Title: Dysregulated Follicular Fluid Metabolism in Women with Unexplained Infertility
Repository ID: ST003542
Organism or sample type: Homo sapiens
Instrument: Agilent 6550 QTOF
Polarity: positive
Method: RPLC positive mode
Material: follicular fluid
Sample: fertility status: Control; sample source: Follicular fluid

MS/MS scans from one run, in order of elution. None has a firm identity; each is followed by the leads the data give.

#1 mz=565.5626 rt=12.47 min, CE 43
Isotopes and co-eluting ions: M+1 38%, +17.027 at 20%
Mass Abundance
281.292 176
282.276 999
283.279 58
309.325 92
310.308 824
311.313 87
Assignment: Likely N-[2-(hexadecanoylamino)ethyl]octadecanamide, CCCCCCCCCCCCCCCCCC(=O)NCCNC(=O)CCCCCCCCCCCCCCC or a close isomer (C36H72N2O2, [M+H]+). Likely class: Fatty Acyls.
Peak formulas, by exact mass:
- m/z 281.292 C18H37N2+
- m/z 282.276 C18H36NO+
- m/z 309.325 C20H41N2+
- m/z 310.308 C20H40NO+
Ranked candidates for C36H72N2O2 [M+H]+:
- N-[2-(hexadecanoylamino)ethyl]octadecanamide, CCCCCCCCCCCCCCCCCC(=O)NCCNC(=O)CCCCCCCCCCCCCCC: 72%
- not listed: 28%

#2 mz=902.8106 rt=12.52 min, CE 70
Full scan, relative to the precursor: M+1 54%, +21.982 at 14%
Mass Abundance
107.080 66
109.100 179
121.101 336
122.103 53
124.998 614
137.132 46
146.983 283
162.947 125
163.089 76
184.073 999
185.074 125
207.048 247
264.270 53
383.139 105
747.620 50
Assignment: Small ions: 121.101 C9H13+, 109.100 C8H13+, 107.080 C3H11N2O2+. No confident formula. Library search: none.

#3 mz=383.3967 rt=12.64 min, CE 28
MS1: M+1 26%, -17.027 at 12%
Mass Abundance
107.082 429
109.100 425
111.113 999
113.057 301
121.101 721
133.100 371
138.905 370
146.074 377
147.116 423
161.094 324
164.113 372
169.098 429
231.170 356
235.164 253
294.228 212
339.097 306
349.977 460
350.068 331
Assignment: Small ions: 147.116 C11H15+, 133.100 C10H13+, 121.101 C9H13+, 109.100 C8H13+. No confident formula. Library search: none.
